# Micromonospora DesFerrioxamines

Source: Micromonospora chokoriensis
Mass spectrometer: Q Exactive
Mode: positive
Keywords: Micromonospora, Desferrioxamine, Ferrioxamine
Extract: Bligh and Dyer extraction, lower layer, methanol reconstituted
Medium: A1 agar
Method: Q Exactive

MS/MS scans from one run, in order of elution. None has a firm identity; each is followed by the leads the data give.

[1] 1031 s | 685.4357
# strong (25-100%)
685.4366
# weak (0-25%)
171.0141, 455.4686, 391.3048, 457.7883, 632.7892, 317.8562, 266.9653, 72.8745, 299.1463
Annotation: Ion formula C42H63NaO4P+; adduct and structure open. Another ion of the same compound would help confirm this.

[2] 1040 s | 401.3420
# strong (25-100%)
401.3419 [C27H45O2+ (precursor)]
# weak (0-25%)
383.3309 [C27H43O+ (loss of H2O)], 247.1699 [C16H23O2+], 289.2166 [C19H29O2+], 235.1695 [C15H23O2+], 95.0854 [C7H11+], 287.2740 [C21H35+], 109.1011 [C8H13+], 275.1999 [C18H27O2+], 221.1538 [C14H21O2+]
Annotation: Best ion formula, uncertain: C27H45O2+. Confidence 0.35.

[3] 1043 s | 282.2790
# strong (25-100%)
282.2791 [C18H36NO+ (precursor)], 247.2421 [C18H31+ (loss of H2O + NH3)], 265.2525 [C18H33O+ (loss of NH3)]
# weak (0-25%)
242.2476 [C15H32NO+ (loss of C3H4)], 97.1012 [C7H13+], 83.0855 [C6H11+], 135.1168 [C10H15+], 95.0856 [C7H11+], 69.0699 [C5H9+], 114.0913 [C6H12NO+]
Annotation: Tentatively the lipid FA 18:1 amide (C18H35NO, [M+H]+). Confidence 0.50.

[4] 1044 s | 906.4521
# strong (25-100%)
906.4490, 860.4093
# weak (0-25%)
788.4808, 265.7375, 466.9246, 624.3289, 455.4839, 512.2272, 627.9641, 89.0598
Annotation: Mass differences fit C2H6O to 860.4093. Small ions: 89.0598 C4H9O2+.

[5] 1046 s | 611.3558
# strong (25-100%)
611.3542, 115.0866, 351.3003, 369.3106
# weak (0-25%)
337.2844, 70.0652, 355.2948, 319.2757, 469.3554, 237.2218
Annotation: Small ions: 115.0866 C5H11N2O+, 70.0652 C4H8N+.

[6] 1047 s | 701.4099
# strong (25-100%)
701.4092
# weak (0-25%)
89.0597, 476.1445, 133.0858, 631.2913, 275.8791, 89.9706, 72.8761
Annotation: Best ion formula, uncertain: C42H63KO4P+. Another ion of the same compound would help confirm this.

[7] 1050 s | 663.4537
# strong (25-100%)
495.2661 [C30H40O4P+], 551.3282 [C34H48O4P+]
# weak (0-25%)
607.3909 [C38H56O4P+ (loss of C4H8)], 496.2696, 552.3317, 439.2036 [C26H32O4P+], 608.3931, 440.2074
Annotation: Likely Tris(2,4-di-tert-butylphenyl)phosphate, CC(C)(C)c1ccc(OP(=O)(Oc2ccc(C(C)(C)C)cc2C(C)(C)C)Oc2ccc(C(C)(C)C)cc2C(C)(C)C)c(C(C)(C)C)c1 (C42H63O4P, [M+H]+). Confidence 0.84.
Chance of each structure for C42H63O4P [M+H]+: Tris(2,4-di-tert-butylphenyl)phosphate, CC(C)(C)c1ccc(OP(=O)(Oc2ccc(C(C)(C)C)cc2C(C)(C)C)Oc2ccc(C(C)(C)C)cc2C(C)(C)C)c(C(C)(C)C)c1 0.84; none of these 0.16

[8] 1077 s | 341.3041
# strong (25-100%)
341.3043 [C21H41O3+ (precursor)]
# weak (0-25%)
95.0855 [C7H11+], 71.0856 [C5H11+], 81.0699 [C6H9+], 57.0702 [C4H9+], 109.1012 [C8H13+], 285.2788 [C18H37O2+ (loss of C3H4O)], 97.1012 [C7H13+], 85.1012 [C6H13+], 83.0855 [C6H11+]
Annotation: Probably MG 18:0, C21H42O4, as [M+H-H2O]+. Confidence 0.80.

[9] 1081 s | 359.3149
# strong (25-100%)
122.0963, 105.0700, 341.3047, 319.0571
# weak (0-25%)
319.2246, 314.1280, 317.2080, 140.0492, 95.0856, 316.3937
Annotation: Mass differences fit H2O to 341.3047. Small ions: 122.0963 C8H12N+, 105.0700 C8H9+, 95.0856 C7H11+.

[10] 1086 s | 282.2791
# strong (25-100%)
282.2790 [C18H36NO+ (precursor)]
# weak (0-25%)
247.2420 [C18H31+ (loss of H2O + NH3)], 265.2525 [C18H33O+ (loss of NH3)], 242.2478 [C15H32NO+ (loss of C3H4)], 97.1012 [C7H13+], 135.1168 [C10H15+], 69.0700 [C5H9+], 95.0856 [C7H11+], 81.0698 [C6H9+], 149.1326 [C11H17+]
Annotation: Tentatively the lipid FA 18:1 amide (C18H35NO, [M+H]+). Confidence 0.51.

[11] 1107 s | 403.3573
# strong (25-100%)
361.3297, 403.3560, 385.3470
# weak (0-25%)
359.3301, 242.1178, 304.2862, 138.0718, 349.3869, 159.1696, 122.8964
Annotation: Best ion formula, uncertain: C27H47O2+.

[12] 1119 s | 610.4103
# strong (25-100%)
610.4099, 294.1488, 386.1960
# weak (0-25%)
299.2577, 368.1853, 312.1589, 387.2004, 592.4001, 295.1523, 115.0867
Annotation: Mass differences fit H2O to 592.4001. Small ions: 115.0867 C5H11N2O+.

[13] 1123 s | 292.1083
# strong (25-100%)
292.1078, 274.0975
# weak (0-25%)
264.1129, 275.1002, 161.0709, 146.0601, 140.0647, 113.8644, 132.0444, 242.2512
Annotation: Tentative formulas, best first: C17H14N3O2+ (score 0.80, explains 46%). The first would be C17H13N3O2 as [M+H]+. Assuming C17H14N3O2+: fragment formulas: 274.0975 C17H12N3O+, 264.1129 C16H14N3O+, 161.0709 C9H9N2O+, 146.0601 C9H8NO+, 132.0444 C8H6NO+. Mass differences fit H2O to 274.0975, CO to 264.1129.

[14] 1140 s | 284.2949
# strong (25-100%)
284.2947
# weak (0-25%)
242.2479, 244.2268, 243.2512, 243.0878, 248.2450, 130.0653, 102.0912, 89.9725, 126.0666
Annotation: C18H38NO+; most likely C18H37NO as [M+H]+. No structure assigned.

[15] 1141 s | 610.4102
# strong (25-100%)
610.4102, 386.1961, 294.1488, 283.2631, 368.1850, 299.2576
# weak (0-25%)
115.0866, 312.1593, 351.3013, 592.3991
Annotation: Mass differences fit H2O to 592.3991. Small ions: 115.0866 C5H11N2O+.

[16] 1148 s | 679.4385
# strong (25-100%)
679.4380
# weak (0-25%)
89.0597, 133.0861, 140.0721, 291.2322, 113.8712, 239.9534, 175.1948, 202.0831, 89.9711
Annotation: Small ions: 133.0861 C6H13O3+, 89.0597 C4H9O2+.

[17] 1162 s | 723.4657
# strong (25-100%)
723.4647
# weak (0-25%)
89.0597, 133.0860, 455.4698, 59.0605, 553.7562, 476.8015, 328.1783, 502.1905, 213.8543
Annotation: Small ions: 133.0860 C6H13O3+, 89.0597 C4H9O2+, 59.0605 C2H7N2+.

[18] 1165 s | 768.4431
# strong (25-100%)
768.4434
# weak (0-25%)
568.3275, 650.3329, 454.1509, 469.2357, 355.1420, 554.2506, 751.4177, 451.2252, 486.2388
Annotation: Mass differences fit NH3 to 751.4177.

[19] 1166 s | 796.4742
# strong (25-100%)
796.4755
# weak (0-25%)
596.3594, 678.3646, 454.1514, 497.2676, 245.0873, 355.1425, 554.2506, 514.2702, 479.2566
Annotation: Unassigned.

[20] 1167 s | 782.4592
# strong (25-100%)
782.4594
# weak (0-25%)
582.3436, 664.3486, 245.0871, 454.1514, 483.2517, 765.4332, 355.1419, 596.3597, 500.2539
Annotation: Mass differences fit NH3 to 765.4332.

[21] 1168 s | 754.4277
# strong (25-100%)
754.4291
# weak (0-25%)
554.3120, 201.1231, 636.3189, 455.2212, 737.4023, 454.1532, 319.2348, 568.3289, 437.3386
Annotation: Tentative formulas, best first: C42H64N3O5S2+ (score 0.11, explains 100%). Mass differences fit NH3 to 737.4023.

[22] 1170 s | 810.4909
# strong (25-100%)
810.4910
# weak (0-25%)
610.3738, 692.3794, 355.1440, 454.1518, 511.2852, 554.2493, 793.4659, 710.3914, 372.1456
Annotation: Mass differences fit NH3 to 793.4659.

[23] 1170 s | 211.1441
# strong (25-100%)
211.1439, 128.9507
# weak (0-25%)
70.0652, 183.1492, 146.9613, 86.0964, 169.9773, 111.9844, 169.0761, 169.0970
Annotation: Ion formula C11H19N2O2+; adduct and structure open.

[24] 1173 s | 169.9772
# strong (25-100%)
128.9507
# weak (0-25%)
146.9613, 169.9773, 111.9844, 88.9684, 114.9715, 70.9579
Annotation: Likely inorganic or metal-containing ion. Confidence 0.80.

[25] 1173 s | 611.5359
# strong (25-100%)
115.0867 [C5H11N2O+], 351.3004 [C21H39N2O2+]
# weak (0-25%)
70.0652 [C4H8N+], 337.2848 [C20H37N2O2+], 369.3110 [C21H41N2O3+], 470.3570, 355.2955 [C20H39N2O3+], 611.5349 [C36H71N2O5+ (precursor)], 469.3524, 356.0701
Annotation: C36H71N2O5+; most likely C36H70N2O5 as [M+H]+. No structure assigned. Class: Carboxylic acids and derivatives. Confidence 0.98.
Chance of each structure for C36H70N2O5 [M+H]+: CCCCCCCCCCCCCCCC(=O)OC(CCCCCCC)CCCCCCC(=O)NC(CCCN)C(=O)O 0.09; CCCCCCCCCCCCCC(CC(=O)NC(CCCN)C(=O)O)OC(=O)CCCCCCCCCCCC(C)C (in silico) 0.04; none of these 0.87
